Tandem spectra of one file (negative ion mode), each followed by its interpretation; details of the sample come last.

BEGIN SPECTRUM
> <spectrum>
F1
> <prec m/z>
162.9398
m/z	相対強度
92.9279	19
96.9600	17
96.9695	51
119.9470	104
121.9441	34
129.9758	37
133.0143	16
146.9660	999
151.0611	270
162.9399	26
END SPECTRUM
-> Reads as inorganic or metal-containing ion.

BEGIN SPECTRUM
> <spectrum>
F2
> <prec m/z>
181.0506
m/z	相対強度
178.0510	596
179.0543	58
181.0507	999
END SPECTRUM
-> The ion is C9H9O4-. A better scan would help confirm this.

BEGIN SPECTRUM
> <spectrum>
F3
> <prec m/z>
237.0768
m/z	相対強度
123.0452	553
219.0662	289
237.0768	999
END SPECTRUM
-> Ion C12H13O5-, likely [M-H]- of C12H14O5; structure open.
Annotated peaks: 237.0768: C12H13O5- (precursor) | 219.0662: C12H11O4- (H2O lost) | 123.0452: C7H7O2- (C5H6O3 lost)

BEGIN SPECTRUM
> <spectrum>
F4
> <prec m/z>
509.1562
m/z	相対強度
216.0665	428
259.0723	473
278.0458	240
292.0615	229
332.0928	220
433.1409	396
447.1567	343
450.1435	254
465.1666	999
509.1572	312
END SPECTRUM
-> Losses from the precursor: CO2 to 465.1666. Ranked ion formulas (unconfirmed): C26H25N2O9- (100% of fragment height). Top candidate: [M-H]- of C26H26N2O9. If C26H25N2O9-: main product ions: 465.1666 C25H25N2O7-, 447.1567 C25H23N2O6-, 433.1409 C24H21N2O6-, 332.0928 C20H14NO4-, 292.0615 C17H10NO4-, 259.0723 C13H11N2O4-, 216.0665 C12H10NO3-.

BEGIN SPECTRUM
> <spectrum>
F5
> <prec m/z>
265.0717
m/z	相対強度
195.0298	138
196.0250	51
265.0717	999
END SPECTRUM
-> The ion is C13H13O6-. A better scan would help confirm this.
Annotated peaks: 265.0717: C13H13O6- (precursor) | 195.0298: C9H7O5- (C4H6O lost)

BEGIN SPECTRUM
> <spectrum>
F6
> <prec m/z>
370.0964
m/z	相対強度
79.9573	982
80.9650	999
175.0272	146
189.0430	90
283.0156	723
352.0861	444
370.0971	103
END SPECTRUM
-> Ion C16H20NO7S-, likely [M-H]- of C16H21NO7S; structure open.
Annotated peaks: 370.0971: C16H20NO7S- (precursor) | 352.0861: C16H18NO6S- (H2O lost) | 283.0156: C11H9NO6S-• | 175.0272: C9H5NO3-• | 80.9650: HO3S-

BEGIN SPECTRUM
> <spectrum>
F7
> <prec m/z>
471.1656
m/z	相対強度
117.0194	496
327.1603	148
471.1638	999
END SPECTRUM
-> Ion formula probably C25H27O9-.
Annotated peaks: 471.1638: C25H27O9- (precursor) | 327.1603: C20H23O4- (C5H4O5 lost) | 117.0194: C4H5O4-

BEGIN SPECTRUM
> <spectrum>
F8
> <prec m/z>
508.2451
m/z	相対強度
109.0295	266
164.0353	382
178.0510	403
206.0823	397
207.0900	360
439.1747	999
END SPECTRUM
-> Ion C28H34N3O6-, likely [M-H]- of C28H35N3O6; structure open.
Annotated peaks: 439.1747: C23H25N3O6-• | 207.0900: C11H13NO3-• | 206.0823: C11H12NO3- | 178.0510: C9H8NO3- | 164.0353: C8H6NO3- | 109.0295: C6H5O2-

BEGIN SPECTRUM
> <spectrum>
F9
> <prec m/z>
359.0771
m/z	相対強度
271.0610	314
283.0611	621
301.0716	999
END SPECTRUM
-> Ion C18H15O8-, likely [M-H]- of C18H16O8; structure open.
Annotated peaks: 301.0716: C16H13O6- (C2H2O2 lost) | 283.0611: C16H11O5- (C2H4O3 lost) | 271.0610: C15H11O5- (C3H4O3 lost)
Structure candidates for C18H16O8 [M-H]-, most likely first: 15% COc1ccc(C2CC(=O)c3c(O)cc(OCC(=O)O)cc3O2)cc1O | 8% O=C(O)COc1cc(O)c(C(=O)CCc2ccc3c(c2)OCO3)c(O)c1 | 77% none of these

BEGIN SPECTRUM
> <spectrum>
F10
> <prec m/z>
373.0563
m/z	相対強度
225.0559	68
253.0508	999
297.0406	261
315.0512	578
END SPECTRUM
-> Ion C18H13O9-, likely [M-H]- of C18H14O9; structure open.
Annotated peaks: 315.0512: C16H11O7- (C2H2O2 lost) | 297.0406: C16H9O6- (C2H4O3 lost) | 253.0508: C15H9O4- (C3H4O5 lost) | 225.0559: C14H9O3- (C4H4O6 lost)

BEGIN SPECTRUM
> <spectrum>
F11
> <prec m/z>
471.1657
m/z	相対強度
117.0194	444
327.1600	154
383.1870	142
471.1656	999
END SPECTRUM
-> Ion formula probably C25H27O9-.
Annotated peaks: 471.1656: C25H27O9- (precursor) | 383.1870: C23H27O5- (C2O4 lost) | 327.1600: C20H23O4- (C5H4O5 lost) | 117.0194: C4H5O4-
Structure candidates for C25H28O9 [M-H]-, most likely first: 11% Penicianstinoid B, C=C1C2(C=CC(=O)OC2(C)C)CC(O)C2(C)C13OC14C(=O)OC(C)(C(=C)C12C(=O)OC4C)C3O | 89% none of these

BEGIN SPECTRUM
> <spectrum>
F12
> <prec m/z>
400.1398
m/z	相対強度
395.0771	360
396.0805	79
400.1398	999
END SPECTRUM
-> Ion formula probably C21H22NO7-. A better scan would help confirm this.

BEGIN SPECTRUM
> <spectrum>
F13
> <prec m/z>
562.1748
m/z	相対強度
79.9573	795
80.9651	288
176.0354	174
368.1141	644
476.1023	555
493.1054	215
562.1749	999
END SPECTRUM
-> Ranked ion formulas (unconfirmed): C27H32NO10S- (100% of fragment height). Top candidate: [M-H]- of C27H33NO10S. If C27H32NO10S-: fragment formulas: 476.1023 C22H22NO9S-, 368.1141 C20H18NO6-, 176.0354 C9H6NO3-, 80.9651 HO3S-.

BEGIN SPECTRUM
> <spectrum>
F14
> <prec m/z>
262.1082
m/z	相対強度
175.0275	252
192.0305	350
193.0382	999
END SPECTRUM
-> Ion formula probably C14H16NO4-.
Annotated peaks: 193.0382: C9H7NO4-• | 192.0305: C9H6NO4- (C5H10 lost) | 175.0275: C9H5NO3-•

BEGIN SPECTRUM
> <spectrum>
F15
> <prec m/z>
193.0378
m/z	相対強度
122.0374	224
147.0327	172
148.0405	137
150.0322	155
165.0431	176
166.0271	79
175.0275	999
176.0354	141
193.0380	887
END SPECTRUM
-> Losses from the precursor: H2O to 175.0275, CO to 165.0431, HNCO to 150.0322, CH2O2 to 147.0327.

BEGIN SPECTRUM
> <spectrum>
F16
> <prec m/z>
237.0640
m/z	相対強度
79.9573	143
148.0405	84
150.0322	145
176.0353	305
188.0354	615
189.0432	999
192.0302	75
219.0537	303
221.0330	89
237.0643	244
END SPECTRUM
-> Reads as metal adduct ion.

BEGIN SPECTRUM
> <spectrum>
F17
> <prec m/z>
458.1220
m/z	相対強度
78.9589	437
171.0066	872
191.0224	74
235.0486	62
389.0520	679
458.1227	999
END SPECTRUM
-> Ranked ion formulas (unconfirmed): C19H25NO10P- (100% of fragment height).

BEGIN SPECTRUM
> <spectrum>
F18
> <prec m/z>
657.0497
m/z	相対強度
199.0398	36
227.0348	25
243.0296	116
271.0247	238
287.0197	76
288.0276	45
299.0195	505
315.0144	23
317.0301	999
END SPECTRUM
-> Ranked ion formulas (unconfirmed): C25H22O19P- (100% of fragment height). Top candidate: [M-H]- of C25H23O19P. If C25H22O19P-: fragments: 317.0301 C15H9O8-, 243.0296 C13H7O5-.

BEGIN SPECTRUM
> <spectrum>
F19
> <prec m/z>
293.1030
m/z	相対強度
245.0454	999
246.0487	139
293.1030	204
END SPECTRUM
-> Ion C15H17O6-, likely [M-H]- of C15H18O6; structure open. A better scan would help confirm this.
Annotated peaks: 293.1030: C15H17O6- (precursor) | 245.0454: C13H9O5- (C2H8O lost)

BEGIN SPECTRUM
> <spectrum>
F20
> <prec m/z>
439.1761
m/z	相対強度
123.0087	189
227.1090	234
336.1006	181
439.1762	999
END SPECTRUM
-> Ion C25H27O7-, likely [M-H]- of C25H28O7; structure open.
Annotated peaks: 439.1762: C25H27O7- (precursor) | 336.1006: C20H16O5-•

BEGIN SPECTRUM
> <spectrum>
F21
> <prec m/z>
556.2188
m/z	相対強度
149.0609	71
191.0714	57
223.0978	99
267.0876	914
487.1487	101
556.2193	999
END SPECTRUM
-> Ion formula probably C29H34NO10-.
Annotated peaks: 556.2193: C29H34NO10- (precursor) | 487.1487: C24H25NO10-• | 267.0876: C13H15O6- | 223.0978: C12H15O4- | 191.0714: C11H11O3- | 149.0609: C9H9O2-

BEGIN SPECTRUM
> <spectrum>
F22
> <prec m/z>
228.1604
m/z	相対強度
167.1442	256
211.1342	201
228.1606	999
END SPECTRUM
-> Ion C12H22NO3-, likely [M-H]- of C12H23NO3; structure open. Class: Fatty Acyls.
Annotated peaks: 228.1606: C12H22NO3- (precursor) | 211.1342: C12H19O3- (NH3 lost) | 167.1442: C11H19O- (CH3NO2 lost)
Structure candidates for C12H23NO3 [M-H]-, most likely first: 12% 12-amino-12-oxododecanoic acid, NC(=O)CCCCCCCCCCC(=O)O (in silico) | 88% none of these

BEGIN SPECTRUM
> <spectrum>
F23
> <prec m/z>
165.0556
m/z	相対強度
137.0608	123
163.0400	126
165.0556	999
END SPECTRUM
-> The ion is C9H9O3-.

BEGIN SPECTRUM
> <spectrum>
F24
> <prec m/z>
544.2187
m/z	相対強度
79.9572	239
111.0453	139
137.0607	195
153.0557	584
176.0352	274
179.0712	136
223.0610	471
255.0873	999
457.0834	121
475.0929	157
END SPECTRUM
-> Low-mass fragments fit 153.0557 C8H9O3-, 137.0607 C8H9O2-, 111.0453 C6H7O2-.

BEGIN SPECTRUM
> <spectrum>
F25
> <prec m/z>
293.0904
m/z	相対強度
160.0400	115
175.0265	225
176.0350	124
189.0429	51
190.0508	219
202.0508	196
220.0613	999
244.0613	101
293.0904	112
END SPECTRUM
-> Ranked ion formulas (unconfirmed): C10H18N2O6P- (87% of fragment height).

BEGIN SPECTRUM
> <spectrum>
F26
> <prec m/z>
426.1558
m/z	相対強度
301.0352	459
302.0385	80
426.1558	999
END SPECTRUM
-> Ion C23H24NO7-, likely [M-H]- of C23H25NO7; structure open. A better scan would help confirm this.
Annotated peaks: 426.1558: C23H24NO7- (precursor) | 301.0352: C15H9O7- (C8H15N lost)

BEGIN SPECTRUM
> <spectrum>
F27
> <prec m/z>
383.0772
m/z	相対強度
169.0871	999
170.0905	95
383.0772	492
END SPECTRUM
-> The ion is C20H15O8-. A better scan would help confirm this.

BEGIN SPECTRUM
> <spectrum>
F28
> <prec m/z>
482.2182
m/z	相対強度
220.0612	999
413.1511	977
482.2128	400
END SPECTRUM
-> Ion formula probably C27H32NO7-.
Annotated peaks: 482.2128: C27H32NO7- (precursor) | 220.0612: C11H10NO4-

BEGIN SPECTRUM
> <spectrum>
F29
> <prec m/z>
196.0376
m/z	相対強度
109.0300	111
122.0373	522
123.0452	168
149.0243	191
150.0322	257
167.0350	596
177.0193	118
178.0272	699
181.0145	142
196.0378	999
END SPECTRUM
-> Losses from the precursor: H2O to 178.0272, CH2O2 to 150.0322, C2H2O3 to 122.0373. Ranked ion formulas (unconfirmed): C5H11NO5P- (95% of fragment height). If C5H11NO5P-: fragment formulas: 178.0272 C5H9NO4P-, 150.0322 C4H9NO3P-.

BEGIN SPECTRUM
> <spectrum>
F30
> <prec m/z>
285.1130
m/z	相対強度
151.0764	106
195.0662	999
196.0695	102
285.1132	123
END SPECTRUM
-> Ion C17H17O4-, likely [M-H]- of C17H18O4; structure open.
Annotated peaks: 285.1132: C17H17O4- (precursor) | 195.0662: C10H11O4- (C7H6 lost) | 151.0764: C9H11O2- (C8H6O2 lost)

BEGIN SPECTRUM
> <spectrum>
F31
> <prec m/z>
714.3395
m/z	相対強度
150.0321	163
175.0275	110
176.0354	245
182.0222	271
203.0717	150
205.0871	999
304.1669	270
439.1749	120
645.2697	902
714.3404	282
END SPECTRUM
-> Ranked ion formulas (unconfirmed): C40H48N3O9- (100% of fragment height).

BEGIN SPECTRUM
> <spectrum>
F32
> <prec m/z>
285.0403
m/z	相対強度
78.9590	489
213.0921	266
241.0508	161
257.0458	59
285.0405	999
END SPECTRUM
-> The ion is C15H9O6-. This ion alone may not settle the call.

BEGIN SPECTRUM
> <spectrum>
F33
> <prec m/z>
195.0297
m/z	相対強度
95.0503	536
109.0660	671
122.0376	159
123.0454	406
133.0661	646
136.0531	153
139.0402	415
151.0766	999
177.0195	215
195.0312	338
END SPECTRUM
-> The ion is C9H7O5-.

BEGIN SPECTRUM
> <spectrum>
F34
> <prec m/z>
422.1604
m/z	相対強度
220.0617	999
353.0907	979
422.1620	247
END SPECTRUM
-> Ion formula probably C24H24NO6-.
Annotated peaks: 422.1620: C24H24NO6- (precursor) | 353.0907: C19H15NO6-• | 220.0617: C11H10NO4-
